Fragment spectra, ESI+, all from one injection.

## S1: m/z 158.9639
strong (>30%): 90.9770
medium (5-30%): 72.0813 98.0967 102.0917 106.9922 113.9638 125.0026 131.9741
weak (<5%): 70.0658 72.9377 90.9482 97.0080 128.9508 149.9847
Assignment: Reads as inorganic or metal-containing ion. Confidence 0.80. Retention 308 s.

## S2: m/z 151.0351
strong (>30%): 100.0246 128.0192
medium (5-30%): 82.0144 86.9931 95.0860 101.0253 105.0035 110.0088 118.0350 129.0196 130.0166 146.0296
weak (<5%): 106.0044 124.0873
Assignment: Likely magnesium adduct ion: MgC5H7N2O2+. Confidence 0.79. Retention 293 s.

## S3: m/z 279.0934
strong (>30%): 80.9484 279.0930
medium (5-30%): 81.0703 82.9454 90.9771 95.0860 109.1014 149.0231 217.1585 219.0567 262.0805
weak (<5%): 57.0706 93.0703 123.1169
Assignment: The ion is C18H16OP+. A better scan would help confirm this. Retention 295 s.

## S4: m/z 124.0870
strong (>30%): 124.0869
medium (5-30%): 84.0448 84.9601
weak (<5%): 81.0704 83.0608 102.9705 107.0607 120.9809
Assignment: Tentative composition C6H10N3+. Retention 309 s.

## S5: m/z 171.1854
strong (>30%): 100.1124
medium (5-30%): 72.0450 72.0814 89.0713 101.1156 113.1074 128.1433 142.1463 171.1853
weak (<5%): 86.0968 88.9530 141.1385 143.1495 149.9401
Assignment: Ion C10H23N2+, likely [M+H]+ of C10H22N2; structure open. Confidence 0.89. Retention 310 s.
Candidates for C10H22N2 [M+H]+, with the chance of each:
- N,N,N',N'-tetraethylethene-1,2-diamine, CCN(C=CN(CC)CC)CC: 0.17
- not listed: 0.83
Annotated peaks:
- 72.0814 C4H10N+ (C6H13N lost)
- 100.1124 C6H14N+ (C4H9N lost)
- 113.1074 C6H13N2+ (C4H10 lost)
- 128.1433 C8H18N+ (C2H5N lost)
- 171.1853 C10H23N2+ (precursor)

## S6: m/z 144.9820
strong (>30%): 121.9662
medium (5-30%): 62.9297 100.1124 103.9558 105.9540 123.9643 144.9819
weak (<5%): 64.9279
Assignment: Reads as inorganic or metal-containing ion. Confidence 0.80. Retention 306 s.

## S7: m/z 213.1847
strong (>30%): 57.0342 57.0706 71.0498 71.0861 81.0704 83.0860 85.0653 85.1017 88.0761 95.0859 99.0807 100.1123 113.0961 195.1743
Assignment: Neutral losses: H2O to 195.1743. Small ions: 113.0961 C7H13O+, 99.0807 C6H11O+, 95.0859 C7H11+, 85.1017 C6H13+, 85.0653 C5H9O+, 83.0860 C6H11+, 81.0704 C6H9+, 71.0861 C5H11+, 71.0498 C4H7O+. No confident formula. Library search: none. Retention 296 s.

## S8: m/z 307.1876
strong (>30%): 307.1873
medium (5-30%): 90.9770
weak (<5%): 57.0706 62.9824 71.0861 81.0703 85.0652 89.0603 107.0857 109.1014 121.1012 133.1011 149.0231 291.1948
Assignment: The ion is C16H28NaO4+. Another ion of the same compound would help confirm this. Confidence 0.97. Retention 302 s.
Annotated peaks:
- 57.0706 C4H9+
- 71.0861 C5H11+
- 81.0703 C6H9+
- 85.0652 C5H9O+
- 107.0857 C8H11+
- 109.1014 C8H13+ (C8H15NaO4 lost)
- 121.1012 C9H13+ (C7H15NaO4 lost)
- 133.1011 C10H13+ (C6H15NaO4 lost)
- 307.1873 C16H28NaO4+ (precursor)

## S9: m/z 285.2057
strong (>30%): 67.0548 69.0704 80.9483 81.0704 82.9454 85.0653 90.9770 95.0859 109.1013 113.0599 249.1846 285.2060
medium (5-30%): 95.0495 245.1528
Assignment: The ion is C16H29O4+. Confidence 0.99. Retention 290 s.
Annotated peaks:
- 67.0548 C5H7+
- 69.0704 C5H9+
- 81.0704 C6H9+
- 85.0653 C5H9O+
- 95.0495 C6H7O+ (C10H22O3 lost)
- 95.0859 C7H11+ (C9H18O4 lost)
- 109.1013 C8H13+ (C8H16O4 lost)
- 113.0599 C6H9O2+ (C10H20O2 lost)
- 249.1846 C16H25O2+ (2 H2O lost)
- 285.2060 C16H29O4+ (precursor)

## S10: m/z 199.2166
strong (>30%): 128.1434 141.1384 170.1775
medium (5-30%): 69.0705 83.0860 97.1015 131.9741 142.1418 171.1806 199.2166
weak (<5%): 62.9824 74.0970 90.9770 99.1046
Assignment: Tentative composition C12H27N2+. The call may need more than this one scan. Confidence 0.70. Retention 302 s.
Annotated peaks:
- 69.0705 C5H9+ (C7H18N2 lost)
- 74.0970 C4H12N+ (C8H15N lost)
- 83.0860 C6H11+ (C6H16N2 lost)
- 97.1015 C7H13+ (C5H14N2 lost)
- 128.1434 C8H18N+ (C4H9N lost)
- 141.1384 C8H17N2+ (C4H10 lost)
- 199.2166 C12H27N2+ (precursor)

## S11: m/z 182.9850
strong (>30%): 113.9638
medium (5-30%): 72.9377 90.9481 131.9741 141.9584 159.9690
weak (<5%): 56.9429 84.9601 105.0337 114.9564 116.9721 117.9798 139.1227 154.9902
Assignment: Reads as inorganic or metal-containing ion. Confidence 0.80. Retention 304 s.

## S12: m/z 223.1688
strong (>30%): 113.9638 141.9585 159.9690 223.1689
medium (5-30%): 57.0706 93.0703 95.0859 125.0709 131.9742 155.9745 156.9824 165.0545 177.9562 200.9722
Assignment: Ion C14H23O2+, likely [M+H]+ of C14H22O2; structure open. Some main peaks are unassigned, so the spectrum may be mixed. Retention 306 s.

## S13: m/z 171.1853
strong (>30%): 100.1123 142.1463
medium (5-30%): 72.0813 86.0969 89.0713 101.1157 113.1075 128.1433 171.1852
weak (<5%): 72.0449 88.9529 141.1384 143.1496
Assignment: Ion C10H23N2+, likely [M+H]+ of C10H22N2; structure open. Confidence 0.89. Retention 299 s.
Candidates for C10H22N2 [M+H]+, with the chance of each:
- N,N,N',N'-tetraethylethene-1,2-diamine, CCN(C=CN(CC)CC)CC: 0.17
- not listed: 0.83
Annotated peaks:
- 72.0813 C4H10N+ (C6H13N lost)
- 86.0969 C5H12N+ (C5H11N lost)
- 100.1123 C6H14N+ (C4H9N lost)
- 113.1075 C6H13N2+ (C4H10 lost)
- 128.1433 C8H18N+ (C2H5N lost)
- 171.1852 C10H23N2+ (precursor)

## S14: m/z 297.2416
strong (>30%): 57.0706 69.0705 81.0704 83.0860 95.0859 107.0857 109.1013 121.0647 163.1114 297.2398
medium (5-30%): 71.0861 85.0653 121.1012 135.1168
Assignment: Ion C18H33O3+, likely [M+H]+ of C18H32O3; structure open. Confidence 0.85. Retention 297 s.
Annotated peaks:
- 57.0706 C4H9+
- 69.0705 C5H9+
- 71.0861 C5H11+
- 81.0704 C6H9+
- 83.0860 C6H11+
- 85.0653 C5H9O+
- 95.0859 C7H11+
- 107.0857 C8H11+ (C10H22O3 lost)
- 109.1013 C8H13+ (C10H20O3 lost)
- 121.0647 C8H9O+ (C10H24O2 lost)
- 121.1012 C9H13+ (C9H20O3 lost)
- 135.1168 C10H15+ (C8H18O3 lost)
- 163.1114 C11H15O+ (C7H18O2 lost)
- 297.2398 C18H33O3+ (precursor)

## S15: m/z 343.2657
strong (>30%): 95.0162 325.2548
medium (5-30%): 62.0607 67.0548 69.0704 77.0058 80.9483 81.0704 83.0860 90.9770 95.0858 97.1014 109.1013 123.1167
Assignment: Tentative composition C20H39O2S+. Confidence 0.62. Retention 291 s.
Candidates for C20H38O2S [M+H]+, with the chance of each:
- CCCCCC=CCC=CCCCCCCCCS(=O)CCO (in silico): 0.16
- not listed: 0.84
Annotated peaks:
- 67.0548 C5H7+
- 69.0704 C5H9+
- 77.0058 C2H5OS+
- 81.0704 C6H9+
- 83.0860 C6H11+
- 95.0162 C2H7O2S+
- 95.0858 C7H11+
- 97.1014 C7H13+
- 109.1013 C8H13+
- 123.1167 C9H15+

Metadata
MS platform: Q Exactive
Run type: blank
Data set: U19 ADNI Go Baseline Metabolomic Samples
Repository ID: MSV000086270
